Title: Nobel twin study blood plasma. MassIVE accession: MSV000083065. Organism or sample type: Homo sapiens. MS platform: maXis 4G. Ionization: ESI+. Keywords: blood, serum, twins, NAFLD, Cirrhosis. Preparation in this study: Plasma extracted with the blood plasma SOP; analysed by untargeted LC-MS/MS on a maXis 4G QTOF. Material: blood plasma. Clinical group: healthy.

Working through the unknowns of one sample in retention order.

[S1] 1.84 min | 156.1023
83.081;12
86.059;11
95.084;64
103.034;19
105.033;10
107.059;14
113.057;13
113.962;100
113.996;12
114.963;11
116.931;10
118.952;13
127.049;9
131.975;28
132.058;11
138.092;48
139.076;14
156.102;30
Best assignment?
Ion C8H14NO2+, likely [M+H]+ of C8H13NO2; structure open. Much of the strong signal is not assigned to this ion.

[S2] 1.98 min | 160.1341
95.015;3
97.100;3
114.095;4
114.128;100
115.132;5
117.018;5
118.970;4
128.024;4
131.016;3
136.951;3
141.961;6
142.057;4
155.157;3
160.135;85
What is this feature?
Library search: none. No formula scored well. Neutral losses: CH2O2 to 114.128. Fragments with one fitting formula: 114.128 C7H16N+.

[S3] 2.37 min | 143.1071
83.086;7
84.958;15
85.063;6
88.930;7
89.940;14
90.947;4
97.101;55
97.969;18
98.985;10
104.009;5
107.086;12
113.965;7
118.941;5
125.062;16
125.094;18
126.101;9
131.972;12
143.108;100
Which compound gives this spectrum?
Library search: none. No formula scored well. Neutral losses: 2 H2O to 107.086, CH2O2 to 97.101, C2H4O2 to 83.086. Fragments with one fitting formula: 97.101 C7H13+, 83.086 C6H11+.

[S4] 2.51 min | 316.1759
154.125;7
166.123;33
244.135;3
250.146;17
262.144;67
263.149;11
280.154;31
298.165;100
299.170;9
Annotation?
Ion C15H26NO6+, likely [M+H]+ of C15H25NO6; structure open.
Possible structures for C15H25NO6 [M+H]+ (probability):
O=C(CN1CC2(CCCCC2)CC1=O)C(O)C(O)C(O)CO (in silico) (0.15)
not listed (0.85)

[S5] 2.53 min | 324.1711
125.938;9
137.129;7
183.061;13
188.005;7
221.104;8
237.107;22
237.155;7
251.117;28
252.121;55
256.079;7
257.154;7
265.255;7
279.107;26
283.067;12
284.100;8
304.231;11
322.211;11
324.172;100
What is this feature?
Ion C19H22N3O2+, likely [M+H]+ of C19H21N3O2; structure open. Much of the strong signal is not assigned to this ion.

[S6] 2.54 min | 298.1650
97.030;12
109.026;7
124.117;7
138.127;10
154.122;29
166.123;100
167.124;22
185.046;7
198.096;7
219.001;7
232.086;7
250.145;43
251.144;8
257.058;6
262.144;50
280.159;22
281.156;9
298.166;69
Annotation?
Best ion formula, uncertain: C15H24NO5+. This scan alone may not settle the call.
Possible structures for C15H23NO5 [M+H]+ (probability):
Streptovitacin A, CC1CC(C)(O)CC(C(O)CC2CC(=O)N=C(O)C2)C1=O (0.16)
not listed (0.84)

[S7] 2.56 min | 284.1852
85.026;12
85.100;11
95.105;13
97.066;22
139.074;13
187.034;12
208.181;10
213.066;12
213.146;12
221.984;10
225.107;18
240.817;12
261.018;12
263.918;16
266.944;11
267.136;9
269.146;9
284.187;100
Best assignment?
Best ion formula, uncertain: C15H26NO4+. This scan alone may not settle the call.

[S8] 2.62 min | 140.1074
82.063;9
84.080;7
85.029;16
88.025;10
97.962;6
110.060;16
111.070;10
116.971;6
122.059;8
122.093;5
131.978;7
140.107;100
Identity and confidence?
Ion C8H14NO+, likely [M+H]+ of C8H13NO; structure open.

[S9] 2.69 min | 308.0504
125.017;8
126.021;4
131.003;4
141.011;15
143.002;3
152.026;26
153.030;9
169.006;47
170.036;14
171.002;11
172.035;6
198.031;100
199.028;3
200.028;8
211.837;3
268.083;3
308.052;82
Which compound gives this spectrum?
[M+H]+ of C15H14ClNO2S, probably Clopidogrel carboxylic acid, O=C(O)C(c1ccccc1Cl)N1CCc2sccc2C1. Class: Carboxylic acids and derivatives.
Possible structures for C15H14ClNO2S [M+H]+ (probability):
Clopidogrel carboxylic acid, O=C(O)C(c1ccccc1Cl)N1CCc2sccc2C1 (0.80)
not listed (0.20)

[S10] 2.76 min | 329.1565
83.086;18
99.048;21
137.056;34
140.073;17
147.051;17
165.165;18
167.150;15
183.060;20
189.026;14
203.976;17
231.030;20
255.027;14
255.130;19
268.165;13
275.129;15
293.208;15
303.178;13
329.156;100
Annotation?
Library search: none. No formula scored well. Fragments with one fitting formula: 83.086 C6H11+.

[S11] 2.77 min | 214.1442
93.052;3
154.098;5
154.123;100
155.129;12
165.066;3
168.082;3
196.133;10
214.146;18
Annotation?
Best ion formula, uncertain: C11H20NO3+. This scan alone may not settle the call.

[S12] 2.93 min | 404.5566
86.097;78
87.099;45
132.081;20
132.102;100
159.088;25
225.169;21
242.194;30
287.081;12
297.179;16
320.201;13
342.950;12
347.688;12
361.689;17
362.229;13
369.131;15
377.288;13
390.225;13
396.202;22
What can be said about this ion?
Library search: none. No formula scored well. Fragments with one fitting formula: 132.102 C6H14NO2+, 132.081 C9H10N+.

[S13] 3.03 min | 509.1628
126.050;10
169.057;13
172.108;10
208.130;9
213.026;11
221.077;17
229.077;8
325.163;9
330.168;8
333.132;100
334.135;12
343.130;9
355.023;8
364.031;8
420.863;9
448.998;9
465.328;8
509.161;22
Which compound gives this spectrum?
Composition C22H30NaO12+; not identified further. This scan alone may not settle the call.

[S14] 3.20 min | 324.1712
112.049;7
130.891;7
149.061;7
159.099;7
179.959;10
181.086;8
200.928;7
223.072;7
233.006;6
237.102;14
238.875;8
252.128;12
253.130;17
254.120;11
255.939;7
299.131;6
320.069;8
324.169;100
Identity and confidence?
Composition C19H22N3O2+; not identified further. This scan alone may not settle the call.

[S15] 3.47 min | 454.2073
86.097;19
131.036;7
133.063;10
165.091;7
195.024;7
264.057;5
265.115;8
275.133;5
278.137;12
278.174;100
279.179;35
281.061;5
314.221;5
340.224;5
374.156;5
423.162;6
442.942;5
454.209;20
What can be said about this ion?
Best ion formula, uncertain: C22H32NO9+.

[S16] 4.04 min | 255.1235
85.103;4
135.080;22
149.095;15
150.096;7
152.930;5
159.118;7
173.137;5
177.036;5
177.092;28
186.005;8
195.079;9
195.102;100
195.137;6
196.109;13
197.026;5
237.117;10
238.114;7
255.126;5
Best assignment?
Best ion formula, uncertain: C13H19O5+. This scan alone may not settle the call.

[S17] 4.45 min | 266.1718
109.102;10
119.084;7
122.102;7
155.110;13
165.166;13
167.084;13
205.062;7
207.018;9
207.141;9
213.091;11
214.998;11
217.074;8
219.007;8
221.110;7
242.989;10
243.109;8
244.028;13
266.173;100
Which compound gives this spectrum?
Best ion formula, uncertain: C13H25NNaO3+. This ion alone may not settle the call.

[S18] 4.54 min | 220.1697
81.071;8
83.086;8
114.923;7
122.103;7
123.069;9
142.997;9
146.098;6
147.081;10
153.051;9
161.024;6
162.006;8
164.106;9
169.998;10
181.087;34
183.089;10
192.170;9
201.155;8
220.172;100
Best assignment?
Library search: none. No formula scored well. Neutral losses: C4H8 to 164.106.

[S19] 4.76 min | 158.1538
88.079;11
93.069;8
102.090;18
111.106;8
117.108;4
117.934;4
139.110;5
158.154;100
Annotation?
Best ion formula, uncertain: C9H20NO+. This scan alone may not settle the call.

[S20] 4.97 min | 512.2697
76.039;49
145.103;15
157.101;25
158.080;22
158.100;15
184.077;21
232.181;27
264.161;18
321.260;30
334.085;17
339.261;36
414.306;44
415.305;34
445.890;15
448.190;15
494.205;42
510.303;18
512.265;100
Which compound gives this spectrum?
Best ion formula, uncertain: C26H42NO7S+. This scan alone may not settle the call.

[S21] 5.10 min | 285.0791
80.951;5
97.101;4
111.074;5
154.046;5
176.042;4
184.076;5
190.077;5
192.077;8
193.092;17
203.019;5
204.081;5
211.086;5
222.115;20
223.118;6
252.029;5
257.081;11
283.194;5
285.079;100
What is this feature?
Ion C16H14ClN2O+, likely [M+H]+ of C16H13ClN2O; structure open.

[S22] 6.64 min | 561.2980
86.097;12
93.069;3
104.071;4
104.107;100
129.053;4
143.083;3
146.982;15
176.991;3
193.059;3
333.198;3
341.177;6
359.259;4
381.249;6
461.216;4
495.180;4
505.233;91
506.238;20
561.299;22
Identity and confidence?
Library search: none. No formula scored well. Fragments with one fitting formula: 104.107 C5H14NO+, 86.097 C5H12N+. Possible markers: 104.107 (choline).

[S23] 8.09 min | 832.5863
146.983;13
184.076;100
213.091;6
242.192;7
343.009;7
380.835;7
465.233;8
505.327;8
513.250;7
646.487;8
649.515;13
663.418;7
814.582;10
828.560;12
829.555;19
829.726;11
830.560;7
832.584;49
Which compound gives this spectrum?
Ion C48H83NO8P+, likely [M+H]+ of C48H82NO8P; structure open. Class: Glycerophospholipids.

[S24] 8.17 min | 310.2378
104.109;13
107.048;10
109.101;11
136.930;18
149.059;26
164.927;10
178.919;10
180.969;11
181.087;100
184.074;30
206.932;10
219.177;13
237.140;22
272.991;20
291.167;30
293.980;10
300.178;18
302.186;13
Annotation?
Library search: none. No formula scored well. Fragments with one fitting formula: 109.101 C8H13+.

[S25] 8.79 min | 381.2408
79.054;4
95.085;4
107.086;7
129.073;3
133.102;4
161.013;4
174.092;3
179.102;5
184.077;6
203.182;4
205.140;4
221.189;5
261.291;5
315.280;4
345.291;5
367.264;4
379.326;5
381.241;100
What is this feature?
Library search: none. No formula scored well. Fragments with one fitting formula: 107.086 C8H11+, 79.054 C6H7+.
